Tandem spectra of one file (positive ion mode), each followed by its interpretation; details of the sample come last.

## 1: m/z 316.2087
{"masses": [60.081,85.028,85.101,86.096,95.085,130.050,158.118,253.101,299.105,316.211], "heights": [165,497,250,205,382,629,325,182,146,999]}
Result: Small ions: 95.085 C7H11+, 86.096 C5H12N+, 85.101 C6H13+, 85.028 C4H5O2+, 60.081 C3H10N+. Formula: undetermined. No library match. It comes off at 3.4 min.

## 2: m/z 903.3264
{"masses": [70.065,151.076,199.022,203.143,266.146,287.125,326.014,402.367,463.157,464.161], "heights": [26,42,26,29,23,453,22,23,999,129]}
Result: Ion C42H56NaO20+, likely [2M+Na]+ of C21H28O10; structure open. This ion alone may not settle the call. (p = 0.83). It comes off at 3.5 min.

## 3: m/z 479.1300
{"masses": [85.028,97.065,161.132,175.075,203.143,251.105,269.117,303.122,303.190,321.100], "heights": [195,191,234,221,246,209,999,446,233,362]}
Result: Tentative composition C24H24NaO9+. This ion alone may not settle the call. (p = 0.63). It comes off at 3.5 min.

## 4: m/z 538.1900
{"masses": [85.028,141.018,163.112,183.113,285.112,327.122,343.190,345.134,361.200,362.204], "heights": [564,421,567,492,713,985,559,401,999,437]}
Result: Tentative composition C25H32NO12+. (p = 0.59). It comes off at 3.5 min.

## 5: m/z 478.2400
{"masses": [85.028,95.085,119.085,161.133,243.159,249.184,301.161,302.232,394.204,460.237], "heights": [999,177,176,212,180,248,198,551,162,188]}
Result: Small ions: 161.133 C12H17+, 119.085 C9H11+, 95.085 C7H11+, 85.028 C4H5O2+. Formula: undetermined. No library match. It comes off at 3.6 min.

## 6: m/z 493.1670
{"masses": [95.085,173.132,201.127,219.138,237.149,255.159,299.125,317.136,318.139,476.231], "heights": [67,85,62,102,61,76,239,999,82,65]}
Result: Neutral losses: C6H8O6 to 317.136. Tentative composition C22H30NaO11+. (p = 0.83). It comes off at 3.7 min.

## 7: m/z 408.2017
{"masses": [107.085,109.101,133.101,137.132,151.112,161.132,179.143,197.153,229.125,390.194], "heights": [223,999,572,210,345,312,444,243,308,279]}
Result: Tentative composition C21H30NO7+. (p = 0.59). It comes off at 3.7 min.

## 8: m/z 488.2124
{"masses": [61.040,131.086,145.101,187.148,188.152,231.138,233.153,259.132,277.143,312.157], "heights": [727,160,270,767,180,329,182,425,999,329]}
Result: Ion C22H34NO11+, likely [M+NH4]+ of C22H30O11; structure open. A better scan would help confirm this. (p = 0.84). It comes off at 3.7 min.

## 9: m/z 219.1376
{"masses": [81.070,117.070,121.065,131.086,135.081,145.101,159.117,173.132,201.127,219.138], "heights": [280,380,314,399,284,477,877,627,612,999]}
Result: Neutral losses: H2O to 201.127, CH2O2 to 173.132, C2H4O2 to 159.117. Small ions: 173.132 C13H17+, 159.117 C12H15+, 145.101 C11H13+, 131.086 C10H11+, 117.070 C9H9+. Formula: undetermined. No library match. It comes off at 3.7 min.

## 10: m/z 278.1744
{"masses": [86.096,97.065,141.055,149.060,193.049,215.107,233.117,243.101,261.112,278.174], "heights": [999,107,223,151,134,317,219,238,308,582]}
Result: Neutral losses: C2H7N to 233.117. [M+H]+ of C16H23NO3; best candidate, uncertain: O=C(CCCCc1ccc(O)c(O)c1)N1CCCCC1. (p = 0.65). It comes off at 3.8 min.
Candidates for C16H23NO3 [M+H]+, with the chance of each: O=C(CCCCc1ccc(O)c(O)c1)N1CCCCC1 0.65; something else 0.35

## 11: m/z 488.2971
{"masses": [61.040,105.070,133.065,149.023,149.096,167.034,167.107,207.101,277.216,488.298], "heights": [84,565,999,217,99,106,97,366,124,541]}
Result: [M+Na]+ of C26H43NO6; probably glycocholic acid, CC(CCC(=O)NCC(=O)O)C1CCC2C3C(O)CC4CC(O)CCC4(C)C3CC(O)C12C or a near isomer. This ion alone may not settle the call. (p = 0.80). It comes off at 3.9 min.

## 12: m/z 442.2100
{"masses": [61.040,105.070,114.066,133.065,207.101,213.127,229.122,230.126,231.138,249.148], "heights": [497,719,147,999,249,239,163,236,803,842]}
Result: Small ions: 114.066 C4H8N3O+, 105.070 C8H9+. Candidate ion formulas, none certain: C25H29N3NaO3+ 0.08. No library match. It comes off at 3.9 min.

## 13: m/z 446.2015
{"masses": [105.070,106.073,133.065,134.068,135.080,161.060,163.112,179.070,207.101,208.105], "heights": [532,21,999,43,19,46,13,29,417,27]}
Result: Ion C20H32NO10+, likely [M+NH4]+ of C20H28O10; structure open. A better scan would help confirm this. (p = 0.92). It comes off at 3.9 min.

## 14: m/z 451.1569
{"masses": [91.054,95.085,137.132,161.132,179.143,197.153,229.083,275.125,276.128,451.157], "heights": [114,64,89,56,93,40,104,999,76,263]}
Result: Neutral losses: C6H8O6 to 275.125. Ion C20H28NaO10+, likely [M+Na]+ of C20H28O10; structure open. Likely class: Organooxygen compounds. (p = 0.78). It comes off at 3.9 min.

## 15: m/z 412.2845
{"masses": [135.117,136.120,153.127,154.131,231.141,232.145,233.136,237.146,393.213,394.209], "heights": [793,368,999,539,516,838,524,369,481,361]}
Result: Tentative composition C26H38NO3+. (p = 0.78). It comes off at 3.9 min.

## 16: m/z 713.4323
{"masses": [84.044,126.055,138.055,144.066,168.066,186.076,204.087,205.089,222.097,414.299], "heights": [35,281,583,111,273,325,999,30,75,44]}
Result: Small ions: 168.066 C8H10NO3+, 144.066 C6H10NO3+, 138.055 C7H8NO2+, 126.055 C6H8NO2+. Formula: undetermined. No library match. It comes off at 4.0 min.

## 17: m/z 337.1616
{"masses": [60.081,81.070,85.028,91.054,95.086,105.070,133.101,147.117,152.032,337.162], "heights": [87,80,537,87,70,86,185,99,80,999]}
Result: Ion C16H26NaO6+, likely [M+Na]+ of C16H26O6; structure open. This ion alone may not settle the call. (p = 0.85). It comes off at 4.1 min.

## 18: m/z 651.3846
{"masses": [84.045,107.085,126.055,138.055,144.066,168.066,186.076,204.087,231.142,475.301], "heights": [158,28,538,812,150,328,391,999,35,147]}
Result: The ion is C34H55N2O10+. Likely class: Steroids and steroid derivatives. (p = 0.97). It comes off at 4.1 min.
Candidates, with the chance of each: CC(=O)NC1C(OC2CCC3(C)C(C2)CC(O)C2C3CC(O)C3(C)C(C(C)CCC(=O)NCC(=O)O)CCC23)OC(CO)C(O)C1O as [M+H-H2O]+ 0.21; CC(=O)NC1C(OC2CC3CC(=O)CCC3(C)C3CCC4(C)C(C(C)CCC(=O)NCC(=O)O)CCC4C23)OC(CO)C(O)C1O as [M+H]+ (in silico) 0.07; something else 0.72

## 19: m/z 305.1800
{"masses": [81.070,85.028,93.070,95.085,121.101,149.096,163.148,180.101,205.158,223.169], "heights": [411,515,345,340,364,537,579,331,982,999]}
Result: Small ions: 95.085 C7H11+, 93.070 C7H9+, 85.028 C4H5O2+, 81.070 C6H9+. Formula: undetermined. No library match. It comes off at 4.2 min.

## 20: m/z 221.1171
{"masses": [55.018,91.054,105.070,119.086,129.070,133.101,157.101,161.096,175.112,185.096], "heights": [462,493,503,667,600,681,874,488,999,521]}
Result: Neutral losses: 2 H2O to 185.096, CH2O2 to 175.112, C2H4O2 to 161.096, CH2O2 + H2O to 157.101. Small ions: 157.101 C12H13+, 133.101 C10H13+, 129.070 C10H9+, 119.086 C9H11+, 105.070 C8H9+. Formula: undetermined. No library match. It comes off at 4.2 min.

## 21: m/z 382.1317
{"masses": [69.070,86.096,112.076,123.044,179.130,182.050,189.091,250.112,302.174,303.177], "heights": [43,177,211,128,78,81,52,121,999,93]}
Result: Neutral losses: SO3 to 302.174. Small ions: 123.044 C7H7O2+, 112.076 C6H10NO+, 86.096 C5H12N+. Candidate ion formulas, none certain: C18H24NO6S+ 0.19. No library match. It comes off at 4.3 min.

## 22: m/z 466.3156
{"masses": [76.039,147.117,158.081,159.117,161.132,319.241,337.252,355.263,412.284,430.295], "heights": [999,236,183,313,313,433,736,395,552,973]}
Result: Neutral losses: 2 H2O to 430.295, 3 H2O to 412.284. [M+H]+ of C26H43NO6; best candidate, uncertain: glycohyocholic acid, CC(CCC(=O)NCC(=O)O)C1CCC2C3C(O)C(O)C4CC(O)CCC4(C)C3CCC12C. Likely class: Steroids and steroid derivatives. (p = 0.69). It comes off at 4.4 min.
Candidates for C26H43NO6 [M+H]+, with the chance of each: glycohyocholic acid, CC(CCC(=O)NCC(=O)O)C1CCC2C3C(O)C(O)C4CC(O)CCC4(C)C3CCC12C 0.69; something else 0.31

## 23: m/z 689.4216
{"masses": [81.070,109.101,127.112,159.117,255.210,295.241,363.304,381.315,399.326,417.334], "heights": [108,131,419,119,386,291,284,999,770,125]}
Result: Small ions: 159.117 C12H15+, 127.112 C8H15O+, 109.101 C8H13+, 81.070 C6H9+. Candidate ion formulas, none certain: C37H62NaO10+ 0.22. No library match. It comes off at 4.4 min.

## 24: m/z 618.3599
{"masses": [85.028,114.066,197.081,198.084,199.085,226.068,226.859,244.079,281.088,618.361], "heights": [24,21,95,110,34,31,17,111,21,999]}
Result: Tentatively CC(=O)NC1C(OC2CC3C4CCC(C(C)CCC(=O)O)C4(C)CCC3C3(C)CCC(O)CC23)OC(CO)C(O)C1O or a related isomer (C32H53NO9, [M+Na]+). Likely class: Steroids and steroid derivatives. (p = 0.51). It comes off at 4.4 min.
Candidates for C32H53NO9 [M+Na]+, with the chance of each: CC(=O)NC1C(OC2CCC3(C)C(CCC4C3CC(O)C3(C)C(C(C)CCC(=O)O)CCC43)C2)OC(CO)C(O)C1O 0.12; CC(=O)NC1C(OC2CCC3(C)C(C2)CC(O)C2C3CCC3(C)C(C(C)CCC(=O)O)CCC23)OC(CO)C(O)C1O 0.11; CC(=O)NC1C(OC2CC3C4CCC(C(C)CCC(=O)O)C4(C)CCC3C3(C)CCC(O)CC23)OC(CO)C(O)C1O 0.08; CC(=O)NC1C(OC2CC3CC(O)CCC3(C)C3CCC4(C)C(C(C)CCC(=O)O)CCC4C23)OC(CO)C(O)C1O 0.07; CC(=O)NC1C(OC2CCC3(C)C(C2)C(O)CC2C4CCC(C(C)CCC(=O)O)C4(C)CCC23)OC(CO)C(O)C1O 0.05; something else 0.57

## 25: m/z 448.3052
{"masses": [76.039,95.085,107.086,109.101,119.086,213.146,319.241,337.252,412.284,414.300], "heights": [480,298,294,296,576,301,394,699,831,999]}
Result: Neutral losses: 2 H2O to 412.284. The ion is C26H42NO5+. Likely class: Steroids and steroid derivatives. (p = 1.00). It comes off at 4.5 min.

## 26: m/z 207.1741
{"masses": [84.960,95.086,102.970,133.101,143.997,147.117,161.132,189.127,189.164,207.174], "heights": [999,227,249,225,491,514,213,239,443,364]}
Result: Neutral losses: H2O to 189.164, C2H6O to 161.132. Ion C14H23O+, likely [M+H]+ of C14H22O; structure open. It comes off at 4.5 min.

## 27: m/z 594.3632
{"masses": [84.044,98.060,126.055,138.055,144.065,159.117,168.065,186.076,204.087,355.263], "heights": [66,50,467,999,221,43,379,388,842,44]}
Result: Tentatively CC(=O)NC1C(OC2C=C3CC(O)CCC3(C)C3CCC4(C)C(C(C)CCC(=O)O)CCC4C23)OC(CO)C(O)C1O or a related isomer (C32H51NO9, [M+H]+). Likely class: Steroids and steroid derivatives. (p = 0.51). It comes off at 4.7 min.
Candidates, with the chance of each: CC(=O)NC1C(OC2C=C3CC(O)CCC3(C)C3CCC4(C)C(C(C)CCC(=O)O)CCC4C23)OC(CO)C(O)C1O as [M+H]+ 0.34; CC(=O)NC1C(OC2CCC3(C)C(C2)C(O)C(O)C2C4CCC(C(C)CCC(=O)O)C4(C)CCC23)OC(CO)C(O)C1O as [M+H-H2O]+ 0.08; something else 0.58

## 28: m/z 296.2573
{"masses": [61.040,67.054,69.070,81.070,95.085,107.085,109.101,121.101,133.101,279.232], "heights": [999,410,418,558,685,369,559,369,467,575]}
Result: Neutral losses: NH3 to 279.232. Ion C18H34NO2+, likely [M+NH4]+ of C18H30O2; structure open. (p = 0.74). It comes off at 4.7 min.

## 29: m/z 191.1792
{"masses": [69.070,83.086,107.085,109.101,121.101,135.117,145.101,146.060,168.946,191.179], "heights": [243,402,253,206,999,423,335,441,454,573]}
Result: Neutral losses: C4H8 to 135.117. Tentative composition C14H23+. (p = 0.79). It comes off at 4.9 min.

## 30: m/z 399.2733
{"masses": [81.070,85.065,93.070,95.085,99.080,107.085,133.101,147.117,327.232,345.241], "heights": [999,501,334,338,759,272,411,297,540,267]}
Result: Neutral losses: 3 H2O to 345.241. Ion C22H39O6+, likely [M+H]+ of C22H38O6; structure open. (p = 0.84). It comes off at 5.0 min.

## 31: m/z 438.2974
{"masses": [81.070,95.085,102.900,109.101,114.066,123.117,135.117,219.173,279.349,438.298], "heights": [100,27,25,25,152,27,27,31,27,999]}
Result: The ion is C26H41NNaO3+. This ion alone may not settle the call. It comes off at 5.0 min.

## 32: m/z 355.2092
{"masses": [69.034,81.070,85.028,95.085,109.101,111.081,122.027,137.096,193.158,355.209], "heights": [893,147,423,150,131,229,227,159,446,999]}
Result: Small ions: 137.096 C9H13O+, 111.081 C7H11O+, 95.085 C7H11+, 85.028 C4H5O2+, 69.034 C4H5O+. Formula: undetermined. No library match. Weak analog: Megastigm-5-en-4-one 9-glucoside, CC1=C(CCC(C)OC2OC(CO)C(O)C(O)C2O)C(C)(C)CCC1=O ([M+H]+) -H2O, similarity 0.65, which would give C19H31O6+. It comes off at 5.0 min.

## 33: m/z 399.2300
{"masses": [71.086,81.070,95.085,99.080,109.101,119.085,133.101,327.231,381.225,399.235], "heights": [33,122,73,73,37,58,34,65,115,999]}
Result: Small ions: 119.085 C9H11+, 109.101 C8H13+, 99.080 C6H11O+, 95.085 C7H11+, 81.070 C6H9+. Formula: undetermined. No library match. It comes off at 5.1 min.

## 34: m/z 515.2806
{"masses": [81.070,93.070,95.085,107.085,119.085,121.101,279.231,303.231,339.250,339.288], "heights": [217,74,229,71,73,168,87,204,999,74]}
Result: Neutral losses: C6H8O6 to 339.250. Ion C24H44NaO10+, likely [M+Na]+ of C24H44O10; structure open. This ion alone may not settle the call. (p = 0.84). It comes off at 5.1 min.

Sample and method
Organism: Homo sapiens
Mass spectrometer: Q Exactive
Preparation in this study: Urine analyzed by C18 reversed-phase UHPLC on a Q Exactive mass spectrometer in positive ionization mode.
Sample metadata: material: urine; clinical group: type 1 diabetes; method: C18 RP-UHPLC positive mode, Q Exactive
Project: SEED Grants - - Urine
Keywords: GNPS, Urine, SEED Grants, Metabolomics
